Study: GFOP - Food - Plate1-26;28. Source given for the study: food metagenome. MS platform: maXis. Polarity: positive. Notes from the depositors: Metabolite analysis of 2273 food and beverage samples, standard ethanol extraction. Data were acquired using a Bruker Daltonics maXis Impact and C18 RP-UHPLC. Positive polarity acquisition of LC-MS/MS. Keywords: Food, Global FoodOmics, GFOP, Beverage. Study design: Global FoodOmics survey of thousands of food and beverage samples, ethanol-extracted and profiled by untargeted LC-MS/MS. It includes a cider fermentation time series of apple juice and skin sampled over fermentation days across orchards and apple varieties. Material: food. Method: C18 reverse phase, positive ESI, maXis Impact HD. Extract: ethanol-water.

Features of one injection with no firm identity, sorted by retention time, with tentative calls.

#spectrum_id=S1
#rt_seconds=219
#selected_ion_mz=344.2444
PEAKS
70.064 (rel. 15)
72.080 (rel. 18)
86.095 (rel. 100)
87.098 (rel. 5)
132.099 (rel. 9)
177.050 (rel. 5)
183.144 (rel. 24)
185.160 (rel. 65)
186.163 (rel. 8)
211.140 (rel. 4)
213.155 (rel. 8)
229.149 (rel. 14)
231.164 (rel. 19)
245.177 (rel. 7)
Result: Ion formula probably C18H34NO5+. The call may need more than this one scan. Estimated probability 0.52.

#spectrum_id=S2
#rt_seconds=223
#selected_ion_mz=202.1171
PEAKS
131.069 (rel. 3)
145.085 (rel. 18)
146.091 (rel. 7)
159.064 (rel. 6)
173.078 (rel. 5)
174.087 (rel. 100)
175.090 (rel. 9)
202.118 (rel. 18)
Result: Neutral losses: C2H4 to 174.087. Tentative formulas, best first: C8H16N3O3+ (87% of fragment height). The first would be C8H15N3O3 as [M+H]+. Assuming C8H16N3O3+: fragment formulas: 174.087 C6H12N3O3+, 146.091 C5H12N3O2+, 145.085 C7H13O3+.

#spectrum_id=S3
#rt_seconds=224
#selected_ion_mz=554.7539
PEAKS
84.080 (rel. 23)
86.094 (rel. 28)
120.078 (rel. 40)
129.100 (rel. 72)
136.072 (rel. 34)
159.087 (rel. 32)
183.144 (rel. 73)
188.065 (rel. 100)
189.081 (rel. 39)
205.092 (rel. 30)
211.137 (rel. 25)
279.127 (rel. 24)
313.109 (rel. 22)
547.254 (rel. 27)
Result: By mass alone: 84.080 C5H10N+. Possible markers: 84.080 (lysine or pipecolate immonium).

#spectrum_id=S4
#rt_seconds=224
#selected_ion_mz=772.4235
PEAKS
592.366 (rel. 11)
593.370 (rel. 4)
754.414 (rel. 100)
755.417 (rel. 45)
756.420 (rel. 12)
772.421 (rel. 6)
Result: Neutral losses: H2O to 754.414, C6H12O6 to 592.366.

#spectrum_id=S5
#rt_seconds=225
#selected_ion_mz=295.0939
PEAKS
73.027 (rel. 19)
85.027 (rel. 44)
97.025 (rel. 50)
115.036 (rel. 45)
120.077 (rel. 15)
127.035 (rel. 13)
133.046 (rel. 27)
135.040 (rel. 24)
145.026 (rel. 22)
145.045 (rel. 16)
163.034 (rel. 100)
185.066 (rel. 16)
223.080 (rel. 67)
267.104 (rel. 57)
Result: By mass alone: 73.027 C3H5O2+.

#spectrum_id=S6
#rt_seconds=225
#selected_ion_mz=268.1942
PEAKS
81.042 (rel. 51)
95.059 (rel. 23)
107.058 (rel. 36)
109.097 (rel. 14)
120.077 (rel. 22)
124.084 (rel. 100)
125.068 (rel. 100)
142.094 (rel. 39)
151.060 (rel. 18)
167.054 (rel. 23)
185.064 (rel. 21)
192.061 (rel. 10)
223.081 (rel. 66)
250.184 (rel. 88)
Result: Neutral losses: H2O to 250.184.

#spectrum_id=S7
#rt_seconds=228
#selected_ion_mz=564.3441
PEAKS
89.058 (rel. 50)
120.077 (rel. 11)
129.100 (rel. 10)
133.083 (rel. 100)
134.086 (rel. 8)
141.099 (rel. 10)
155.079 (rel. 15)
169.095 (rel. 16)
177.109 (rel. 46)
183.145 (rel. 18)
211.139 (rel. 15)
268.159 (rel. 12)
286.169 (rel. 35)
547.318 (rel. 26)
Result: Neutral losses: NH3 to 547.318. By mass alone: 89.058 C4H9O2+. Possible markers: 89.058 (polyethylene glycol unit).

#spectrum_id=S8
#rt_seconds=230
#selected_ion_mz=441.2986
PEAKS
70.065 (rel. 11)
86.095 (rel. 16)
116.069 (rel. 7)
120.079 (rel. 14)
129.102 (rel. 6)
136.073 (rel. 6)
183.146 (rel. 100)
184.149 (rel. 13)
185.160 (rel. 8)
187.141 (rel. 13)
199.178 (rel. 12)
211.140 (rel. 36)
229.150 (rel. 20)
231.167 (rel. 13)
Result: By mass alone: 116.069 C5H10NO2+, 86.095 C5H12N+, 70.065 C4H8N+. Possible markers: 86.095 (leucine or isoleucine immonium).

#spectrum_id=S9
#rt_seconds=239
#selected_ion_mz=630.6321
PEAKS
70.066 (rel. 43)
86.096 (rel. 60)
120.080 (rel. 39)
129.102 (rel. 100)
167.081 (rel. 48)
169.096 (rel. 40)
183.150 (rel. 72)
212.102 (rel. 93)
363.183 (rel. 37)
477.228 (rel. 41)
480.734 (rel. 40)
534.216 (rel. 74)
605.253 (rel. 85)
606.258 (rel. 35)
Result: By mass alone: 86.096 C5H12N+, 70.066 C4H8N+. Possible markers: 86.096 (leucine or isoleucine immonium), 70.066 (proline immonium).

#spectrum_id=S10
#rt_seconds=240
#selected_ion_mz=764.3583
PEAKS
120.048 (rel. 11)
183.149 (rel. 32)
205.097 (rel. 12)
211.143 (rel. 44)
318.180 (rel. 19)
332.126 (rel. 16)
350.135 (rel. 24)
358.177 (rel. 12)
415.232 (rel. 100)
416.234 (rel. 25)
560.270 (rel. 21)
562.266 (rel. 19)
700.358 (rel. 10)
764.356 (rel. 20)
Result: Ion formula probably C35H54N7O10S+. Estimated probability 0.69.
Possible structures for C35H53N7O10S [M+H]+ (probability): CC(C)CC(NC(=O)C1CCCN1C(=O)C(CCS(C)=O)NC(=O)C(NC(=O)C(N)C(C)O)C(C)O)C(=O)NC(Cc1c[nH]c2ccccc12)C(=O)O (in silico) (0.11); CCC(C)C(NC(=O)C1CCCN1C(=O)C(CCS(C)=O)NC(=O)C(NC(=O)C(N)C(C)O)C(C)O)C(=O)NC(Cc1c[nH]c2ccccc12)C(=O)O (in silico) (0.04); none of these (0.85)
Assigned peaks: 764.356 = precursor; 211.143 = C11H19N2O2+; 205.097 = C11H13N2O2+; 183.149 = C10H19N2O+; 120.048 = C4H10NOS+

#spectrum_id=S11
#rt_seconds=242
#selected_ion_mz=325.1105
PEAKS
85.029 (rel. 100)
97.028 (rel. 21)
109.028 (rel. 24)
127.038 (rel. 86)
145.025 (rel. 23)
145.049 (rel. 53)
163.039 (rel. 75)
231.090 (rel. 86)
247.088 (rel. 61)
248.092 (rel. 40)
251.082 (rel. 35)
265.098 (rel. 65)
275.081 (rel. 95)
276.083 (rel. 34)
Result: Ion formula probably C12H21O10+.

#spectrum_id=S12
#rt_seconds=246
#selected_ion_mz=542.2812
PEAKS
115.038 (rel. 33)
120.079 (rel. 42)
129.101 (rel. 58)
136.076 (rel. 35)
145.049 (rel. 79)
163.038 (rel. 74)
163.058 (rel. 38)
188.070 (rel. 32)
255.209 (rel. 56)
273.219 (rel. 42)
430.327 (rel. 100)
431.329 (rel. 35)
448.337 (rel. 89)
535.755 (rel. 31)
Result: No annotation.

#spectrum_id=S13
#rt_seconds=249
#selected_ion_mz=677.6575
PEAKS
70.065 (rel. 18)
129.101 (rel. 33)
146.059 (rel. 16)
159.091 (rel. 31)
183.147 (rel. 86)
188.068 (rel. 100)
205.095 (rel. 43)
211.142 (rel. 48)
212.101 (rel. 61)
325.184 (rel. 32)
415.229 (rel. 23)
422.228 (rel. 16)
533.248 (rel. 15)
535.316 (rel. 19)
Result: By mass alone: 70.065 C4H8N+. Possible markers: 70.065 (proline immonium).

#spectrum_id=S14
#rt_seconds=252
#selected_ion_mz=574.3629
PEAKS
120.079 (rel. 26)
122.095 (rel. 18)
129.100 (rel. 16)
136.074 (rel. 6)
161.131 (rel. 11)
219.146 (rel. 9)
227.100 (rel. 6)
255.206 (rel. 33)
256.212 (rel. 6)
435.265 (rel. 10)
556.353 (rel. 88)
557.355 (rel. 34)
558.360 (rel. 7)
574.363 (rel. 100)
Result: Neutral losses: H2O to 556.353. Tentative formulas, best first: C35H48N3O4+ (90% of fragment height).

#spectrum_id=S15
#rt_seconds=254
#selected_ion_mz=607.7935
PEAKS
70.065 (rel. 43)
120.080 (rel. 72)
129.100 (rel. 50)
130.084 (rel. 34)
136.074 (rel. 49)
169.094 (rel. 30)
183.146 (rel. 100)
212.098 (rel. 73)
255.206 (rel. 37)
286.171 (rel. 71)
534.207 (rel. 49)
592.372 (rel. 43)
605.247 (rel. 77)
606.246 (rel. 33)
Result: By mass alone: 70.065 C4H8N+. Possible markers: 70.065 (proline immonium).

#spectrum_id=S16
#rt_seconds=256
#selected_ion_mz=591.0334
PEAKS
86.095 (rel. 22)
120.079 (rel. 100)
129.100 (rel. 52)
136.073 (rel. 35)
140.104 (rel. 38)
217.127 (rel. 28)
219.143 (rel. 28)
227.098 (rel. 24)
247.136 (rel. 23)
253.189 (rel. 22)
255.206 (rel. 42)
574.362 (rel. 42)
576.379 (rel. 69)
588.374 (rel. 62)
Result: By mass alone: 86.095 C5H12N+. Possible markers: 86.095 (leucine or isoleucine immonium).

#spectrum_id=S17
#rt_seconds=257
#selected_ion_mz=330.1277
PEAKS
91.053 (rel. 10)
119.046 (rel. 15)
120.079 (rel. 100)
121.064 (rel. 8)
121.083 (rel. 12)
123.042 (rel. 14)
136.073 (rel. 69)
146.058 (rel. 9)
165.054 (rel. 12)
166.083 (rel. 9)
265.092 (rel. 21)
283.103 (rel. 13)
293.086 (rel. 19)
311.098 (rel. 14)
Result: Tentative formulas, best first: C13H20N3O7+ (80% of fragment height).

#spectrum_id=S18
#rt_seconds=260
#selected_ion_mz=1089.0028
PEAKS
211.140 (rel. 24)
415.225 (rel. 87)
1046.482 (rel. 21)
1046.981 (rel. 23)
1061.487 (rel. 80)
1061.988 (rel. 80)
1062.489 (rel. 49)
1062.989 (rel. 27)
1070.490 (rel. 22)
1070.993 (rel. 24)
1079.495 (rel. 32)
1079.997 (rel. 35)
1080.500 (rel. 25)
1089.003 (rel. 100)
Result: Neutral losses: H2O to 1070.993, HCN to 1061.988.

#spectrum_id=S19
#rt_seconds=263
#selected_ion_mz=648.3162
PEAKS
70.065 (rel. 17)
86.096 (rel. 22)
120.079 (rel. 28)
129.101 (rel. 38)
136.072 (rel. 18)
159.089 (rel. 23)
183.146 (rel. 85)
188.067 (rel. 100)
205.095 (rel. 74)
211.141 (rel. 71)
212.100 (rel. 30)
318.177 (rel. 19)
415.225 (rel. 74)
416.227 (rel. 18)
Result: By mass alone: 86.096 C5H12N+, 70.065 C4H8N+. Possible markers: 86.096 (leucine or isoleucine immonium), 70.065 (proline immonium).

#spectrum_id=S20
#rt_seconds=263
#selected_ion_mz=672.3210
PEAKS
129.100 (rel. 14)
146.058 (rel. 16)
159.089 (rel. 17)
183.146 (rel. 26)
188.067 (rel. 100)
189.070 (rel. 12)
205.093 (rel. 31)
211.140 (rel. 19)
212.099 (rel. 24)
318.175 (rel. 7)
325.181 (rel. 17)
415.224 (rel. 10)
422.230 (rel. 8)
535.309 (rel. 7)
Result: Unassigned.

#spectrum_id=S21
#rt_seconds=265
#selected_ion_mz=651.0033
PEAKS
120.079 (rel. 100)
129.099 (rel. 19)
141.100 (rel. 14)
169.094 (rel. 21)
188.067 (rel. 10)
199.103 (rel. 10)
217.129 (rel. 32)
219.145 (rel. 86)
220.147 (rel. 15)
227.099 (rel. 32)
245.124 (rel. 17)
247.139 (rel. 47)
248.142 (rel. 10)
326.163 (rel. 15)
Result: No confident match or formula.

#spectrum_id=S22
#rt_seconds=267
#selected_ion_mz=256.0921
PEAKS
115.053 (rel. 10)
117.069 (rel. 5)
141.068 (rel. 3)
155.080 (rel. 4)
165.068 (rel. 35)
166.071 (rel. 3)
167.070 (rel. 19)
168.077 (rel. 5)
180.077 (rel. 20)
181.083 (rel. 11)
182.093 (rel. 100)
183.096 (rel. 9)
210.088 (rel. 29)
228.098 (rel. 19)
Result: Ion formula probably C13H15NNaO3+. Another ion of the same compound would help confirm this. Estimated probability 0.64.
Assigned peaks: 228.098 = C12H15NNaO2+ (CO lost); 210.088 = C12H13NNaO+ (CH2O2 lost); 182.093 = C11H13NNa+ (C2H2O3 lost); 180.077 = C11H11NNa+ (C2H4O3 lost); 168.077 = C10H11NNa+ (C3H4O3 lost); 167.070 = C9H11O3+ (C4H4NNa lost)

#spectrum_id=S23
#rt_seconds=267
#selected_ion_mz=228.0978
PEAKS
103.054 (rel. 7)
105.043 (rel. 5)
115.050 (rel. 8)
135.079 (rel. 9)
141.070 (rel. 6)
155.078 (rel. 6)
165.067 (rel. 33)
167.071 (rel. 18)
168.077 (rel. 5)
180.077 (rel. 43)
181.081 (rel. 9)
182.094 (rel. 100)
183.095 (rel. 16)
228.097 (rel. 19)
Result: Ion formula probably C12H15NNaO2+. Another ion of the same compound would help confirm this. Estimated probability 0.68.
Assigned peaks: 228.097 = precursor; 182.094 = C11H13NNa+ (CH2O2 lost); 180.077 = C11H11NNa+ (CH4O2 lost); 141.070 = C11H9+ (CH6NNaO2 lost); 103.054 = C8H7+

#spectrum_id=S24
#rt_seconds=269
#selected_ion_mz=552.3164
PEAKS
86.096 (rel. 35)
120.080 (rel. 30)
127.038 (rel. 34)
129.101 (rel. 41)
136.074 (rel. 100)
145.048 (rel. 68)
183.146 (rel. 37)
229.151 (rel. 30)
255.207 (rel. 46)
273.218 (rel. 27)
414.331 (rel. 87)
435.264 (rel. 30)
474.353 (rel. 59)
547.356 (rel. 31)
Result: By mass alone: 86.096 C5H12N+. Possible markers: 86.096 (leucine or isoleucine immonium).

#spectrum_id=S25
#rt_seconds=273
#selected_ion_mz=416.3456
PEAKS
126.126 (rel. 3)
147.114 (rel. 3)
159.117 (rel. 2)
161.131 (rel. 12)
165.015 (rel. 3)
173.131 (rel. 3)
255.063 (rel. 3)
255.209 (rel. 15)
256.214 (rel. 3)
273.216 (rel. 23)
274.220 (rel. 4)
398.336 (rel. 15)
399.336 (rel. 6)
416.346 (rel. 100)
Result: Ion formula probably C27H44NO2+. The selected precursor is its M+2 isotope peak.

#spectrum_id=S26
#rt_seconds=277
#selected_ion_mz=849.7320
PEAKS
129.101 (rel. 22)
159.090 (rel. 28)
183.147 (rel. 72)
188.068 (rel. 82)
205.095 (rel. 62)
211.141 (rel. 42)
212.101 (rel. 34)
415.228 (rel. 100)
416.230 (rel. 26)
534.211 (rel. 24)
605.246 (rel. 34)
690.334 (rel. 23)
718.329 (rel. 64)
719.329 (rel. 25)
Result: Unassigned.

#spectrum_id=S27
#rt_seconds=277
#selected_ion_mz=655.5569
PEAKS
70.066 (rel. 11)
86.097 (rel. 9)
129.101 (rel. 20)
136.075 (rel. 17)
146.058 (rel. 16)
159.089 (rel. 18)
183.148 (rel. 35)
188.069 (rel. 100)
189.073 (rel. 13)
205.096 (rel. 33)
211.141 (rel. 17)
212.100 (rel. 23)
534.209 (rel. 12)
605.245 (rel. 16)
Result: By mass alone: 86.097 C5H12N+, 70.066 C4H8N+.

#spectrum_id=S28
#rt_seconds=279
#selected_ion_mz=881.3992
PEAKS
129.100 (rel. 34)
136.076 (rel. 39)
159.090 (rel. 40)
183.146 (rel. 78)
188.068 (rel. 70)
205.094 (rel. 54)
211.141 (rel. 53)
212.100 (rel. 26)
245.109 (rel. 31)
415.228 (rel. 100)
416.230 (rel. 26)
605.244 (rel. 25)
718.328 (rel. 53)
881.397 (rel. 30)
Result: Ion formula probably C48H57N4O12+. This scan alone may not settle the call. Estimated probability 0.69.
Possible structures for C24H28N2O6 [2M+H]+ (probability): Diferuloyl putrescine, COc1cc(C=CC(=O)NCCCCNC(=O)C=Cc2ccc(O)c(OC)c2)ccc1O (0.30); none of these (0.70)
Assigned peaks: 881.397 = precursor; 159.090 = C10H11N2+; 136.076 = C8H10NO+

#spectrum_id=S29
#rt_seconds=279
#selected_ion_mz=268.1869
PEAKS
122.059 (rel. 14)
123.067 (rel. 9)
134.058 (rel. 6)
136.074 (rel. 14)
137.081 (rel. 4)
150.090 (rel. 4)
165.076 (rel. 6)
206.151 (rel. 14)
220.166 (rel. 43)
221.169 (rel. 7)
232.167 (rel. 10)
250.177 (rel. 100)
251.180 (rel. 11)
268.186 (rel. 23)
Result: Neutral losses: H2O to 250.177, 2 H2O to 232.167. Tentative formulas, best first: C13H27NNaO3+ (87% of fragment height).
